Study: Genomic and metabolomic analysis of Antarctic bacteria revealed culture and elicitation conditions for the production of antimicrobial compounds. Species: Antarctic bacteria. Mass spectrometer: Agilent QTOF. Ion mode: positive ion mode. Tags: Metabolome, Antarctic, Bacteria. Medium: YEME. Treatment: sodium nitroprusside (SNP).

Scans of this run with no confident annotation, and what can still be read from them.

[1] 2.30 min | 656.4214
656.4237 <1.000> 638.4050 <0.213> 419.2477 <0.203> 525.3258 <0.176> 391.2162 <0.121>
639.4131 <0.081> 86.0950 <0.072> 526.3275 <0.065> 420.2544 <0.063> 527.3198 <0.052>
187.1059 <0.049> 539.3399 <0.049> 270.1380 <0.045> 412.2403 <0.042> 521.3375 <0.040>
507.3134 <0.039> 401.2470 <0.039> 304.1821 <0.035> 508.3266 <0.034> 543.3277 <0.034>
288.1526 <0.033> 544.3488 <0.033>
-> Ion formula probably C32H58N5O9+.
Possible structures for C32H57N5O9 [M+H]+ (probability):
Globomycin, CCCCCCC1OC(=O)CN=C(O)C(C(C)O)N=C(O)C(CO)N=C(O)C(C(C)CC)N=C(O)C(CC(C)C)N(C)C(=O)C1C (38%)
Stephensiolide G, CCCCCCCCCCCC(=O)NC1C(=O)NC(CO)C(=O)NC(CO)C(=O)NC(C(C)C)C(=O)NC(C(C)C)C(=O)OC1C (7%)
other (55%)
Peaks:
86.0950 C5H12N+
270.1380 C7H20N5O6+
304.1821 C20H22N3+
391.2162 C16H31N4O7+
401.2470 C16H37N2O9+
419.2477 C18H35N4O7+
420.2544 C20H38NO8+
507.3134 C26H43N4O6+ loss of C6H15NO3
521.3375 C25H49N2O9+ loss of C7H9N3
539.3399 C27H47N4O7+ loss of C5H11NO2
543.3277 C27H47N2O9+ loss of C5H11N3
638.4050 C32H56N5O8+ loss of H2O
656.4237 precursor

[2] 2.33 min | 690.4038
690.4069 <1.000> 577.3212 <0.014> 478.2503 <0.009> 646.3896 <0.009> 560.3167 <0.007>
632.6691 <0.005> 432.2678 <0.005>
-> Likely formula C33H57N5O9 ([M+Na]+, ion C33H57N5NaO9+). Class: Peptidomimetics. A better scan would help confirm this.
Possible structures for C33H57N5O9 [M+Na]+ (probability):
Stephensiolide F, CCCCCCC=CCCCC(=O)NC1C(=O)NC(CO)C(=O)NC(CO)C(=O)NC(C(C)C)C(=O)NC(C(C)CC)C(=O)OC1C (24%)
other (76%)

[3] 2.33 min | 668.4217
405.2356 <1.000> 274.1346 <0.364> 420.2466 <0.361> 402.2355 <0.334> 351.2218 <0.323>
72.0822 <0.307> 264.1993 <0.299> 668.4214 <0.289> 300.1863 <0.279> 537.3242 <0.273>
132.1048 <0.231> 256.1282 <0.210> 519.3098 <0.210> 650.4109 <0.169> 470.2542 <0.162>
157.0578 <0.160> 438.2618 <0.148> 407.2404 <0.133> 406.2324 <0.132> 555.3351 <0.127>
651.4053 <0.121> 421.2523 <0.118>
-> Likely formula C33H57N5O9 ([M+H]+, ion C33H58N5O9+). Class: Peptidomimetics.
Possible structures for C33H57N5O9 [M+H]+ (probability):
Stephensiolide F, CCCCCCC=CCCCC(=O)NC1C(=O)NC(CO)C(=O)NC(CO)C(=O)NC(C(C)C)C(=O)NC(C(C)CC)C(=O)OC1C (38%)
other (62%)
Peaks:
72.0822 C4H10N+
256.1282 C11H18N3O4+
300.1863 C9H26N5O6+
351.2218 C14H31N4O6+
438.2618 C22H36N3O6+
519.3098 C28H43N2O7+ loss of C5H15N3O2
537.3242 C27H45N4O7+ loss of C6H13NO2
555.3351 C27H47N4O8+ loss of C6H11NO
650.4109 C33H56N5O8+ loss of H2O
668.4214 precursor

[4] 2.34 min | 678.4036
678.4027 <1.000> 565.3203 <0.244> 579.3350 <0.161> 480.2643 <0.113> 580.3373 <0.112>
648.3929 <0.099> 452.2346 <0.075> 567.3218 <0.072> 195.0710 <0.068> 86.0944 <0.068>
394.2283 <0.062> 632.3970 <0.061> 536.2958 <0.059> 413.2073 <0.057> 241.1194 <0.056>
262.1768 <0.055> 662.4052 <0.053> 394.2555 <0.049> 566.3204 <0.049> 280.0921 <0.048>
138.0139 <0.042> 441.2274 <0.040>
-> Ion formula probably C32H57N5NaO9+. This ion alone may not settle the call.
Peaks:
195.0710 C4H11N4O5+
413.2073 C21H30N2NaO5+
632.3970 C31H55N5NaO7+ loss of CH2O2
648.3929 C31H55N5NaO8+ loss of CH2O
678.4027 precursor

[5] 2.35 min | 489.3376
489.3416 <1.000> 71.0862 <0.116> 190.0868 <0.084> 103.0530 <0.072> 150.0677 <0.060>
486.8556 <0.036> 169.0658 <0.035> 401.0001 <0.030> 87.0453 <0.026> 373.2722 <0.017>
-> Ion formula probably C24H50NaO8+. This ion alone may not settle the call.
Peaks:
71.0862 C5H11+
87.0453 C4H7O2+
489.3416 precursor

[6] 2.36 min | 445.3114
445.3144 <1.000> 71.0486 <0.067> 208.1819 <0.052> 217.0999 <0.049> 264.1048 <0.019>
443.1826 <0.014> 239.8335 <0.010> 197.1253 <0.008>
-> Ion formula probably C22H46NaO7+. This ion alone may not settle the call.
Peaks:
71.0486 C4H7O+
445.3144 precursor

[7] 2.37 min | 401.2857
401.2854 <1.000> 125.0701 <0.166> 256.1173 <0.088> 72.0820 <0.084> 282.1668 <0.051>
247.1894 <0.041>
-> Ion formula C20H42NaO6+; adduct and structure open. This ion alone may not settle the call.

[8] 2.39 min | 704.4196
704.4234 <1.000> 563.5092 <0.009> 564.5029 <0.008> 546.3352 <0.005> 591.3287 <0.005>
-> Ion formula probably C34H59N5NaO9+. This ion alone may not settle the call.

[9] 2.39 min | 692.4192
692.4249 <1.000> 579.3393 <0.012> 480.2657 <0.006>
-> Likely formula C33H59N5O9 ([M+Na]+, ion C33H59N5NaO9+). A better scan would help confirm this.
Possible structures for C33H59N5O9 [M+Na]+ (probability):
Stephensiolide I, CCCCCCCCCCCC(=O)NC1C(=O)NC(CO)C(=O)NC(CO)C(=O)NC(C(C)C)C(=O)NC(C(C)CC)C(=O)OC1C (37%)
other (63%)

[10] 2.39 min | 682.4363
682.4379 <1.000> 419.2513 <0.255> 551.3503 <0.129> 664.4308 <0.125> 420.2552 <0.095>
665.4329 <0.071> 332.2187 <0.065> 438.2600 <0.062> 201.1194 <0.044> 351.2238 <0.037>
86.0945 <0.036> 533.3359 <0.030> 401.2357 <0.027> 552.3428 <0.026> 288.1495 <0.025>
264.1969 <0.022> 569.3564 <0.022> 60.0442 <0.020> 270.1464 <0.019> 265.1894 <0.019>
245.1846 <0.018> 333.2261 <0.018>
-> Ion formula probably C34H60N5O9+. A better scan would help confirm this.
Possible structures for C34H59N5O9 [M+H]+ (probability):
Stephensiolide H, CCCCCCCC=CCCCC(=O)NC1C(=O)NC(CO)C(=O)NC(CO)C(=O)NC(C(C)C)C(=O)NC(C(C)CC)C(=O)OC1C (27%)
other (73%)
Peaks:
60.0442 C2H6NO+
86.0945 C5H12N+
245.1846 C12H25N2O3+
264.1969 C16H26NO2+
265.1894 C15H25N2O2+
438.2600 C22H36N3O6+
664.4308 C34H58N5O8+ loss of H2O
682.4379 precursor

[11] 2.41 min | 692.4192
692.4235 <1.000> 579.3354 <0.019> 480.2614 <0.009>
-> Likely formula C33H59N5O9 ([M+Na]+, ion C33H59N5NaO9+). A better scan would help confirm this.
Possible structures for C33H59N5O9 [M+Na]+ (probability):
Stephensiolide I, CCCCCCCCCCCC(=O)NC1C(=O)NC(CO)C(=O)NC(CO)C(=O)NC(C(C)C)C(=O)NC(C(C)CC)C(=O)OC1C (37%)
other (63%)

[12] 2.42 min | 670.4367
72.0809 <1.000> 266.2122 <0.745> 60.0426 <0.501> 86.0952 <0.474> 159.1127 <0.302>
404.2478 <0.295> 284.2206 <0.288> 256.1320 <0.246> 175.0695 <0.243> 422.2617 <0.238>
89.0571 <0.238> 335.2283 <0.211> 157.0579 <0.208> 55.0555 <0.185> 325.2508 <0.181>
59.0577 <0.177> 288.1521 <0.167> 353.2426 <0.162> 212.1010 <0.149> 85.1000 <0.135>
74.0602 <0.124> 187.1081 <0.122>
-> Ion formula probably C33H60N5O9+.
Possible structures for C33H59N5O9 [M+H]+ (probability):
Stephensiolide I, CCCCCCCCCCCC(=O)NC1C(=O)NC(CO)C(=O)NC(CO)C(=O)NC(C(C)C)C(=O)NC(C(C)CC)C(=O)OC1C (38%)
other (62%)
Peaks:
55.0555 C4H7+
72.0809 C4H10N+
74.0602 C3H8NO+
85.1000 C6H13+
86.0952 C5H12N+
159.1127 C7H15N2O2+
187.1081 C8H15N2O3+
212.1010 C9H14N3O3+
256.1320 C16H18NO2+
266.2122 C16H28NO2+
284.2206 C16H30NO3+
335.2283 C14H31N4O5+
353.2426 C19H33N2O4+
404.2478 C17H34N5O6+

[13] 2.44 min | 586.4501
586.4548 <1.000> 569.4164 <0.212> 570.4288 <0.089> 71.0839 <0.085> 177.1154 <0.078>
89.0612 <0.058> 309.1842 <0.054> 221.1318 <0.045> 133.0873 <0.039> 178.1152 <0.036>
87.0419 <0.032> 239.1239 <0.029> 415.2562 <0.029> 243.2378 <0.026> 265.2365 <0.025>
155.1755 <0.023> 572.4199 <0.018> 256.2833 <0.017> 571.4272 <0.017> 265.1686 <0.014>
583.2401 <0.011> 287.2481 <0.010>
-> Ion formula probably C29H64NO10+.

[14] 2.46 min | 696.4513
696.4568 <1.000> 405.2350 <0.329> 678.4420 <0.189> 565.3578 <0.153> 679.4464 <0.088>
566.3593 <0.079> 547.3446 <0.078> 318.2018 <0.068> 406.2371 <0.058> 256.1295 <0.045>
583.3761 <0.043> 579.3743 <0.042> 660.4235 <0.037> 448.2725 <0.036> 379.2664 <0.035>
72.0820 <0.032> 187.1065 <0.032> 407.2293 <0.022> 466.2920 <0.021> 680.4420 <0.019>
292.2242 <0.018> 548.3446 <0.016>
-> Likely formula C35H61N5O9 ([M+H]+, ion C35H62N5O9+). Class: Peptidomimetics.
Possible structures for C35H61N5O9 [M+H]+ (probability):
Stephensiolide J, CCCCCCCCC=CCCCC(=O)NC1C(=O)NC(CO)C(=O)NC(CO)C(=O)NC(C(C)C)C(=O)NC(C(C)CC)C(=O)OC1C (43%)
other (57%)
Peaks:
72.0820 C4H10N+
187.1065 C8H15N2O3+
256.1295 C11H18N3O4+
318.2018 C14H28N3O5+
466.2920 C24H40N3O6+
547.3446 C29H47N4O6+ loss of C6H15NO3
566.3593 C33H48N3O5+ loss of C2H14N2O4
579.3743 C30H51N4O7+ loss of C5H11NO2
583.3761 C34H51N2O6+ loss of CH11N3O3
678.4420 C35H60N5O8+ loss of H2O
696.4568 precursor

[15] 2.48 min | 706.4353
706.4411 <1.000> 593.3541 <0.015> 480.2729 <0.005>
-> Ion formula probably C34H61N5NaO9+.

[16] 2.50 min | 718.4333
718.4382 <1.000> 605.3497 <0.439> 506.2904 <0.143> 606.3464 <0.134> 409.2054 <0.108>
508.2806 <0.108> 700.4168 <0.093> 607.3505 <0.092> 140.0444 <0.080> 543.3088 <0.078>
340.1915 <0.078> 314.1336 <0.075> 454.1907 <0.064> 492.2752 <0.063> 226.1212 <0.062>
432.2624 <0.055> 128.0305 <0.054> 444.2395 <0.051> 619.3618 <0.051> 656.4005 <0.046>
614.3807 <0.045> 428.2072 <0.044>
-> Ion formula probably C35H61N5NaO9+. This ion alone may not settle the call.
Peaks:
128.0305 C3H7NNaO3+
140.0444 C5H6N3O2+
700.4168 C35H59N5NaO8+ loss of H2O
718.4382 precursor

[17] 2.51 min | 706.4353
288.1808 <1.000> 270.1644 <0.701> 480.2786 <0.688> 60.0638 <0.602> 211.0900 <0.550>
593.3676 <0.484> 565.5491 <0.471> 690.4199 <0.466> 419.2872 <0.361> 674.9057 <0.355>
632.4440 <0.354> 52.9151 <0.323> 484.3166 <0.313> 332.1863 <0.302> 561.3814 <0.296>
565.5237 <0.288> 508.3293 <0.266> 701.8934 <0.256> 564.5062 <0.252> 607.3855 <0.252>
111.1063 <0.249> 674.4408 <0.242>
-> Ion formula probably C34H61N5NaO9+. A better scan would help confirm this.

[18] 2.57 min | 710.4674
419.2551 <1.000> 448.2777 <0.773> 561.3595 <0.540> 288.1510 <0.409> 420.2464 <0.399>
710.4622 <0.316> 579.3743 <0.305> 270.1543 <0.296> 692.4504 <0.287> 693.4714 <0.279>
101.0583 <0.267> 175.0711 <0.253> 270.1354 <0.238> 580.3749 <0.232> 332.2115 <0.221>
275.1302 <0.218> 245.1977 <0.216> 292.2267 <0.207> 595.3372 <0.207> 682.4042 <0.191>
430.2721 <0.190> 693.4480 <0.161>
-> No confident formula. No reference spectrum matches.

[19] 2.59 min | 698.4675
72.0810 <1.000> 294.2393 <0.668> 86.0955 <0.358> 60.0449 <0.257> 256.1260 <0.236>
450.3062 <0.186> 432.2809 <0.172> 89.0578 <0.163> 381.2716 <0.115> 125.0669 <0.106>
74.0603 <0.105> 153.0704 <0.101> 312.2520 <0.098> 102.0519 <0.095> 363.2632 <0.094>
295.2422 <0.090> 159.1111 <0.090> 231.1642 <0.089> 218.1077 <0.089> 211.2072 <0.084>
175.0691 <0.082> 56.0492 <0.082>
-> By mass alone: 89.0578 C4H9O2+, 86.0955 C5H12N+, 74.0603 C3H8NO+, 72.0810 C4H10N+, 60.0449 C2H6NO+, 56.0492 C3H6N+. No confident formula. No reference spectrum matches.

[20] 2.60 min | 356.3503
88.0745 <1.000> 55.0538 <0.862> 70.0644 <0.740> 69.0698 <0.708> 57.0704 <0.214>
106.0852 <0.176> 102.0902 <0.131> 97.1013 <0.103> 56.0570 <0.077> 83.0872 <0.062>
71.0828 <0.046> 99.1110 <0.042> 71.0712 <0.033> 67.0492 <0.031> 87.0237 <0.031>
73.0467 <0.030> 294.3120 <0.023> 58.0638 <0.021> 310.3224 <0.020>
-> Likely n-oleyldiethanolamine, CCCCCCCCC=CCCCCCCCCN(CCO)CCO or a close isomer (C22H45NO2, [M+H]+).
Possible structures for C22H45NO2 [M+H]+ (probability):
n-oleyldiethanolamine, CCCCCCCCC=CCCCCCCCCN(CCO)CCO (70%)
other (30%)
Peaks:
55.0538 C4H7+
57.0704 C4H9+
69.0698 C5H9+
70.0644 C4H8N+
88.0745 C4H10NO+
97.1013 C7H13+
102.0902 C5H12NO+
106.0852 C4H12NO2+

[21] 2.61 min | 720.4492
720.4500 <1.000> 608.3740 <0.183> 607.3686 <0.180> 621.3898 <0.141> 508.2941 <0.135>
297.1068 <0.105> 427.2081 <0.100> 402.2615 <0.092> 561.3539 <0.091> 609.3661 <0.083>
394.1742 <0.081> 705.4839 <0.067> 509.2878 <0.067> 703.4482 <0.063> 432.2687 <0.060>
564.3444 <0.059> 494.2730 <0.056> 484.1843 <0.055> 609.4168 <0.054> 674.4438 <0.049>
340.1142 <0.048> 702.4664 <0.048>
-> Losses from the precursor: CH2O2 to 674.4438. No confident formula. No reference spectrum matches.

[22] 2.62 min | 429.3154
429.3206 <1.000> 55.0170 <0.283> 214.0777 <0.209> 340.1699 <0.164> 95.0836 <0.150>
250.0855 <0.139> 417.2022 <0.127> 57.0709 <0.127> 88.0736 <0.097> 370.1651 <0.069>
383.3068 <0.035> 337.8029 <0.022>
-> Ion formula C22H46NaO6+; adduct and structure open. This ion alone may not settle the call.
